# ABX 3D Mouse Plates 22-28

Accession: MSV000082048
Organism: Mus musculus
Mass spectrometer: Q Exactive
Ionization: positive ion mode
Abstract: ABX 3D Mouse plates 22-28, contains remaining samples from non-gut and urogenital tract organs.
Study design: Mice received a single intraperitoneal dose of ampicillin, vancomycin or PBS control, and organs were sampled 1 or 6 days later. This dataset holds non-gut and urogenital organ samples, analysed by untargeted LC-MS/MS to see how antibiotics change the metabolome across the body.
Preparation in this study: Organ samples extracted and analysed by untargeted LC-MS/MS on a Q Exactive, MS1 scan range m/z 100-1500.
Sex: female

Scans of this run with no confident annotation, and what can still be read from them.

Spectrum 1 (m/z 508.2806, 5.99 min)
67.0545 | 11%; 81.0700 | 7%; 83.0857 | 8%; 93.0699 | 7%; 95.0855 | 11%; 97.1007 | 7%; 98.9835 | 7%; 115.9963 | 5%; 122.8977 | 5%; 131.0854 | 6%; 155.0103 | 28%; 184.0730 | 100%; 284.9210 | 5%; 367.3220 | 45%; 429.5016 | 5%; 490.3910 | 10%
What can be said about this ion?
Best ion formula, uncertain: C27H43NO6P+. Another ion of the same compound would help confirm this. (p = 0.70).
Peaks: 367.3220 C26H41N+• | 184.0730 C5H15NO4P+ | 155.0103 C3H8O5P+ | 131.0854 C10H11+ | 98.9835 H4O4P+ | 97.1007 C7H13+ | 95.0855 C7H11+ | 93.0699 C7H9+ | 83.0857 C6H11+ | 81.0700 C6H9+ | 67.0545 C5H7+

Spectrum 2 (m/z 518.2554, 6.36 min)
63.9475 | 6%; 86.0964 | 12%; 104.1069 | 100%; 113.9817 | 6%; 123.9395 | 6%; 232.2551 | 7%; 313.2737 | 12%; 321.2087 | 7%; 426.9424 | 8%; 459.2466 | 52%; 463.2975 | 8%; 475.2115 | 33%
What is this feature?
Low-mass fragments fit 104.1069 C5H14NO+, 86.0964 C5H12N+. Possible markers: 104.1069 (choline). Formula: undetermined. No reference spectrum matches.

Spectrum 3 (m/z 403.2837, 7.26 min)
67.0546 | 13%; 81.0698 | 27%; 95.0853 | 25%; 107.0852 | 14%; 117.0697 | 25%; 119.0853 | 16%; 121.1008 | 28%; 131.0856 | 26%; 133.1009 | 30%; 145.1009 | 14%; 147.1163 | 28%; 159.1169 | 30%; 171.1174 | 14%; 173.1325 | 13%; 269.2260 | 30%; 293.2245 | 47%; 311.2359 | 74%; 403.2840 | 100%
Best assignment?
Probably MG 22:6, C25H38O4, as [M+H]+. (p = 0.75).
Peaks: 403.2840 precursor | 311.2359 C22H31O+ (loss of C3H8O3) | 269.2260 C20H29+ | 173.1325 C13H17+ | 171.1174 C13H15+ | 159.1169 C12H15+ | 147.1163 C11H15+ | 145.1009 C11H13+ | 133.1009 C10H13+ | 131.0856 C10H11+ | 121.1008 C9H13+ | 119.0853 C9H11+ | 117.0697 C9H9+ | 107.0852 C8H11+ | 95.0853 C7H11+ | 81.0698 C6H9+ | 67.0546 C5H7+

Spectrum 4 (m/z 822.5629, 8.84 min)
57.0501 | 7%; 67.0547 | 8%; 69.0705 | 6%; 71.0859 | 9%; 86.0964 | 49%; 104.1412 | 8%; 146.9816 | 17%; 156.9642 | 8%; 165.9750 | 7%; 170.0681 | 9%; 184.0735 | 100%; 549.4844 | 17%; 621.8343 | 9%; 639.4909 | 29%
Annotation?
Tentatively the lipid PC 38:6;O (C46H80NO9P, [M+H]+). A better scan would help confirm this. (p = 0.66).
Peaks: 639.4909 C41H68O3P+ | 184.0735 C5H15NO4P+ | 86.0964 C5H12N+ | 71.0859 C5H11+ | 69.0705 C5H9+ | 67.0547 C5H7+

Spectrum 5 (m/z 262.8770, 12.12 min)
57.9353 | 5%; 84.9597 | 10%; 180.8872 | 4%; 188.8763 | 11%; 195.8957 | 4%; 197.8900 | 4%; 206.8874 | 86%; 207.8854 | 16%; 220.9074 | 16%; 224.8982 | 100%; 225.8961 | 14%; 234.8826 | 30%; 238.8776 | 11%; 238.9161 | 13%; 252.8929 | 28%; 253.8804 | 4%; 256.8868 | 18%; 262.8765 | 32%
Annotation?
Likely inorganic or metal-containing ion. (p = 0.80)
